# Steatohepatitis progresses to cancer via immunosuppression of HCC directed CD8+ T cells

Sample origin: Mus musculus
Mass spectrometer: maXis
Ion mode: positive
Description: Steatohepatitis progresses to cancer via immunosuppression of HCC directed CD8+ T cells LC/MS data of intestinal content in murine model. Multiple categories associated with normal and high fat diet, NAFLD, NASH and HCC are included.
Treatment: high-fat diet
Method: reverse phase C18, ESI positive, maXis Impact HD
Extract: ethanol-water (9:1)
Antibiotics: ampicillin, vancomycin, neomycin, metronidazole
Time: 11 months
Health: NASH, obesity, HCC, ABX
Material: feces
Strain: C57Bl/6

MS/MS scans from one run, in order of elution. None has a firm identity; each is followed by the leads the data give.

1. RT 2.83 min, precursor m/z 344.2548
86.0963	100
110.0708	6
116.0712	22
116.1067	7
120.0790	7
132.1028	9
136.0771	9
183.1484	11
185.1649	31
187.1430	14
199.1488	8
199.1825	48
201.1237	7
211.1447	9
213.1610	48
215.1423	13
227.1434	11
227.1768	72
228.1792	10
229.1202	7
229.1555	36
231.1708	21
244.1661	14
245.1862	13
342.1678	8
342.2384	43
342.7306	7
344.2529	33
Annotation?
[M+H]+ of C17H33N3O4; a weak lead is Leu-Ile-Val, CCC(C)C(NC(=O)C(N)CC(C)C)C(=O)NC(C(=O)O)C(C)C or something close to it.
Annotated peaks: 86.0963 C5H12N+; 110.0708 C5H8N3+; 116.0712 C5H10NO2+; 116.1067 C6H14NO+; 132.1028 C6H14NO2+; 183.1484 C10H19N2O+; 185.1649 C10H21N2O+; 199.1488 C15H19+; 201.1237 C9H17N2O3+; 211.1447 C11H19N2O2+; 215.1423 C15H19O+; 229.1555 C11H21N2O3+; 231.1708 C11H23N2O3+; 244.1661 C11H22N3O3+; 245.1862 C12H25N2O3+; 344.2529 precursor

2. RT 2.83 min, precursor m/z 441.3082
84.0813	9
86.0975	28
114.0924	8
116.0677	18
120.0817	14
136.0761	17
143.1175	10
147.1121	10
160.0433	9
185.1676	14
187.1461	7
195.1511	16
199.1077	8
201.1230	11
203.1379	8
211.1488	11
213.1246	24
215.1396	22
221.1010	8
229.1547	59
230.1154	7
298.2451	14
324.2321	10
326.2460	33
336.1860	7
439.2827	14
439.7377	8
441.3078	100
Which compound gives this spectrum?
Likely formula C22H40N4O5 ([M+H]+, ion C22H41N4O5+).
Annotated peaks: 84.0813 C5H10N+; 120.0817 C8H10N+; 136.0761 C8H10NO+; 143.1175 C7H15N2O+; 147.1121 C6H15N2O2+; 199.1077 C9H15N2O3+; 201.1230 C9H17N2O3+; 211.1488 C16H19+; 215.1396 C10H19N2O3+; 229.1547 C11H21N2O3+; 441.3078 precursor

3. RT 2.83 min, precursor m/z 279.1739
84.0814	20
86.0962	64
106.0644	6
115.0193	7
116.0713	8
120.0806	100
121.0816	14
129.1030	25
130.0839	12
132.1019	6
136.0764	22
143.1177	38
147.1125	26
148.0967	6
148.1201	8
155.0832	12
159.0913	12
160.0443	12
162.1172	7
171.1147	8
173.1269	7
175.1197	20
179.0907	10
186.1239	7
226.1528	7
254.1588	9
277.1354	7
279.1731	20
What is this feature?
By mass alone: 148.0967 C6H14NO3+, 147.1125 C6H15N2O2+, 143.1177 C7H15N2O+, 132.1019 C6H14NO2+, 86.0962 C5H12N+. Commonly read as 86.0962 (leucine or isoleucine immonium), though other structures fit. No confident formula. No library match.

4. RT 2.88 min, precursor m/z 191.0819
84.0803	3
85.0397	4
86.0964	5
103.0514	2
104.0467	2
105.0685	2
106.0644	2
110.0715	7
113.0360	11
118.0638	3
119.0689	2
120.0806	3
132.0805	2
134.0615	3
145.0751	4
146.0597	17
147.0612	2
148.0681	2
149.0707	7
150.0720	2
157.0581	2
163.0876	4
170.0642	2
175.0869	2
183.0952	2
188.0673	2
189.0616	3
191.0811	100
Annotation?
Tentative composition C10H11N2O2+.

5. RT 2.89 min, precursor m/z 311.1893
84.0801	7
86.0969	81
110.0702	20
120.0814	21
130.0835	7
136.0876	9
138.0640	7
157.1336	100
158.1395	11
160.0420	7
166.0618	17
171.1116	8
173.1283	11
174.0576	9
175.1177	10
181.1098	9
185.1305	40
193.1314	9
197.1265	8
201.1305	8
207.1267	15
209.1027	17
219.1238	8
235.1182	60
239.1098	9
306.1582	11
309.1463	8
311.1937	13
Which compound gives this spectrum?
By mass alone: 157.1336 C8H17N2O+, 86.0969 C5H12N+. Commonly read as 86.0969 (leucine or isoleucine immonium), though other structures fit. No confident formula. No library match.

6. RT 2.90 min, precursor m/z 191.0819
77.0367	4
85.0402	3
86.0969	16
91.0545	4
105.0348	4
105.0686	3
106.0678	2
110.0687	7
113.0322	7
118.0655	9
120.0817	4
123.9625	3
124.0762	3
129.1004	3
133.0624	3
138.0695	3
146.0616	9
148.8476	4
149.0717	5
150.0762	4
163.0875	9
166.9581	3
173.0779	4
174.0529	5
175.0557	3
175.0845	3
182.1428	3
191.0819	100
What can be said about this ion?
Tentative composition C10H11N2O2+. A better scan would help confirm this.

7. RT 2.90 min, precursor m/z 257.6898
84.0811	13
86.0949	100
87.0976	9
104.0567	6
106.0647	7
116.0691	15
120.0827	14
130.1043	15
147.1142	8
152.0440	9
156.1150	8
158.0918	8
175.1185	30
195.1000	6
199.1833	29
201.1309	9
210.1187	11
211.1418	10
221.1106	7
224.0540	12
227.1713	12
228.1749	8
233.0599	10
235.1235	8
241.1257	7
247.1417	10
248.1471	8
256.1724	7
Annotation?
No confident formula. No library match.

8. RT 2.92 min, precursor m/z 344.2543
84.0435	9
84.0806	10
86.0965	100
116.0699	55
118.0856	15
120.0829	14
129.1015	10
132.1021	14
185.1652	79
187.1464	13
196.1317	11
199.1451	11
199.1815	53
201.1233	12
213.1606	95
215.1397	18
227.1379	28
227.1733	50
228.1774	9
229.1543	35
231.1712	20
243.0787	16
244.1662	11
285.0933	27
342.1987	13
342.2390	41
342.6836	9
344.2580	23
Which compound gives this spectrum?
Tentative composition C17H34N3O4+.
Annotated peaks: 84.0435 C4H6NO+; 84.0806 C5H10N+; 86.0965 C5H12N+; 116.0699 C5H10NO2+; 118.0856 C5H12NO2+; 129.1015 C6H13N2O+; 132.1021 C6H14NO2+; 185.1652 C10H21N2O+; 199.1451 C10H19N2O2+; 199.1815 C11H23N2O+; 201.1233 C9H17N2O3+; 213.1606 C11H21N2O2+; 215.1397 C10H19N2O3+; 229.1543 C11H21N2O3+; 231.1712 C11H23N2O3+; 244.1662 C11H22N3O3+; 344.2580 precursor
Ranked candidates for C17H33N3O4 [M+H]+: Ile-Ile-Val, CCC(C)C(N)C(=O)NC(C(=O)NC(C(=O)O)C(C)C)C(C)CC, p=0.15; Leu-Val-Ile, CCC(C)C(NC(=O)C(NC(=O)C(N)CC(C)C)C(C)C)C(=O)O, p=0.07; Ile-Leu-Val, CCC(C)C(N)C(=O)NC(CC(C)C)C(=O)NC(C(=O)O)C(C)C, p=0.06; Leu-Ile-Val, CCC(C)C(NC(=O)C(N)CC(C)C)C(=O)NC(C(=O)O)C(C)C, p=0.04; none of these, p=0.68

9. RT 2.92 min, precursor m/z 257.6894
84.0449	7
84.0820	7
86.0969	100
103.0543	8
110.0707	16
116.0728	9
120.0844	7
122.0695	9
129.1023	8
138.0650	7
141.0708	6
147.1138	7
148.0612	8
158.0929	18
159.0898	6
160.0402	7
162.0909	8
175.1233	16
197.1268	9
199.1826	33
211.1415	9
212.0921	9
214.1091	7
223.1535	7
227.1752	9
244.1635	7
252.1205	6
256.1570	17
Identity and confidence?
No confident formula. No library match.

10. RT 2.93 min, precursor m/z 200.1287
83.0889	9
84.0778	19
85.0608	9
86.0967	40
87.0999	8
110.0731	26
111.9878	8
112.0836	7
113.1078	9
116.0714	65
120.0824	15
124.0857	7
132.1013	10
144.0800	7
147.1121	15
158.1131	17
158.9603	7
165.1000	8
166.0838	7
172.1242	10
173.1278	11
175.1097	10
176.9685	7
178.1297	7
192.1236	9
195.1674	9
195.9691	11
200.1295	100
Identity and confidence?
The ion is C10H18NO3+. A better scan would help confirm this.

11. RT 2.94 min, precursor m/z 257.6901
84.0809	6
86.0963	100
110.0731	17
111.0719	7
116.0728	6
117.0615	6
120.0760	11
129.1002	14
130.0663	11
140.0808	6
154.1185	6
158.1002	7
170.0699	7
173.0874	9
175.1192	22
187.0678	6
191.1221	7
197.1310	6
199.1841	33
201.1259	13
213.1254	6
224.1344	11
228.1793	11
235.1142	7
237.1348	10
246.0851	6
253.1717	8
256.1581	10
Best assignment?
No confident formula. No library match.

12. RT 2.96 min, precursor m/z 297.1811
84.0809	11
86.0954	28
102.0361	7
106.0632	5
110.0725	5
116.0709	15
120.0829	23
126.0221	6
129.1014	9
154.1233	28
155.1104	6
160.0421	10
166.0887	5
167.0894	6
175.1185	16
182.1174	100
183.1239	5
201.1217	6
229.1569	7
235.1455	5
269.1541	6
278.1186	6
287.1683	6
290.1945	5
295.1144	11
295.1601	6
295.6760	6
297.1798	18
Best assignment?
Likely formula C15H24N2O4 ([M+H]+, ion C15H25N2O4+). A better scan would help confirm this.
Annotated peaks: 84.0809 C5H10N+; 116.0709 C5H10NO2+; 129.1014 C6H13N2O+; 154.1233 C9H16NO+; 182.1174 C10H16NO2+; 297.1798 precursor

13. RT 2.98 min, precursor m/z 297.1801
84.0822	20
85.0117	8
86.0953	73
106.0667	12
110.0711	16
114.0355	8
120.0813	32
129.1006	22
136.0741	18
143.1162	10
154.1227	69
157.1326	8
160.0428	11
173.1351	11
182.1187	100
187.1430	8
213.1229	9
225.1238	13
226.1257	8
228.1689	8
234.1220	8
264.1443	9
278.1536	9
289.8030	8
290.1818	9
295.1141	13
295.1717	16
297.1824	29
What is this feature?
Tentative composition C15H25N2O4+. A better scan would help confirm this.

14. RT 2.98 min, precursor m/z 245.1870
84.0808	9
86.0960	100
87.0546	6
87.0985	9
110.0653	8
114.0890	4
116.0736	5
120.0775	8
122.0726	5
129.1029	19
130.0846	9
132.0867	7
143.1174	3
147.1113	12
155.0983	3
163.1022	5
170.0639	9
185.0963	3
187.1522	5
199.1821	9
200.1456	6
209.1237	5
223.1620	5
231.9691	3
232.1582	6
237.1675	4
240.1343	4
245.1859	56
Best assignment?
By mass alone: 86.0960 C5H12N+, 84.0808 C5H10N+. Commonly read as 86.0960 (leucine or isoleucine immonium), though other structures fit. No confident formula. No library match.

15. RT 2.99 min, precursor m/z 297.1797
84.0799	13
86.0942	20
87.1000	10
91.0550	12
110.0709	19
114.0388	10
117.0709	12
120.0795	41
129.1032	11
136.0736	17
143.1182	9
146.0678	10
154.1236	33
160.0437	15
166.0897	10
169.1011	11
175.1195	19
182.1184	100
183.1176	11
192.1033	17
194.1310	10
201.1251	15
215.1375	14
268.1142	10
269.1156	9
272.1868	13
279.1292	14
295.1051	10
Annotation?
Tentative composition C15H25N2O4+. A better scan would help confirm this.
Annotated peaks: 84.0799 C5H10N+; 91.0550 C7H7+; 117.0709 C9H9+; 129.1032 C6H13N2O+; 143.1182 C7H15N2O+; 154.1236 C9H16NO+; 169.1011 C13H13+; 182.1184 C10H16NO2+; 183.1176 C14H15+; 194.1310 C12H18O2+•

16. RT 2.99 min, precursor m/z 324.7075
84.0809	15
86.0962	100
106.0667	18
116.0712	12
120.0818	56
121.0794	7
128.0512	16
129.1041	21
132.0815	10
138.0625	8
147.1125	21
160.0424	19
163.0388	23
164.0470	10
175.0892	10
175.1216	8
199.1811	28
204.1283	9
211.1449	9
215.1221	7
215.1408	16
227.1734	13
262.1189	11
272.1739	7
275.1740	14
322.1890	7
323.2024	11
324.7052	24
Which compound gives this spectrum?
By mass alone: 86.0962 C5H12N+, 84.0809 C5H10N+. Commonly read as 86.0962 (leucine or isoleucine immonium), though other structures fit. No confident formula. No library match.

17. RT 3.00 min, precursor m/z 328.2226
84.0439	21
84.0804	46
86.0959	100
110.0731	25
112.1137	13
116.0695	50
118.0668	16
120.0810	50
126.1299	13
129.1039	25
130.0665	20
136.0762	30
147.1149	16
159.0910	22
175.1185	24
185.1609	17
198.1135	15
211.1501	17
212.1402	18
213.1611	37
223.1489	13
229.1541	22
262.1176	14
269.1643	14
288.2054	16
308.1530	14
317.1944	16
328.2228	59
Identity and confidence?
The ion is C16H30N3O4+. A better scan would help confirm this.

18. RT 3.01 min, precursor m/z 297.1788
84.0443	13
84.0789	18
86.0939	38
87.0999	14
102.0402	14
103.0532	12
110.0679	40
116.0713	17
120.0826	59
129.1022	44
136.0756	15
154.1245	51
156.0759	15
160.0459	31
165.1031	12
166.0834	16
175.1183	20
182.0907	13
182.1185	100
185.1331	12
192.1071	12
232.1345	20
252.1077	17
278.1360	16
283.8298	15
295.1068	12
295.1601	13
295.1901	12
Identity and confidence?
By mass alone: 136.0756 C8H10NO+, 129.1022 C6H13N2O+, 84.0443 C4H6NO+. No confident formula. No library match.

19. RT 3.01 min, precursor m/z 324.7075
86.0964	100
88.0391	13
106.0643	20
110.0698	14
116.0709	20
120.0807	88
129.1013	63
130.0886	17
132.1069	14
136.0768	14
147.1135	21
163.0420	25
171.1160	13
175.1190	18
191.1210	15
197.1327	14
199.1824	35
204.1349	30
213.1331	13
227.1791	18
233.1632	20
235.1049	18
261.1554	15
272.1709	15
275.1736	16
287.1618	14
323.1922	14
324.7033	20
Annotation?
By mass alone: 120.0807 C8H10N+, 116.0709 C5H10NO2+, 88.0391 C3H6NO2+, 86.0964 C5H12N+. Commonly read as 120.0807 (phenylalanine immonium), 86.0964 (leucine or isoleucine immonium), though other structures fit. No confident formula. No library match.
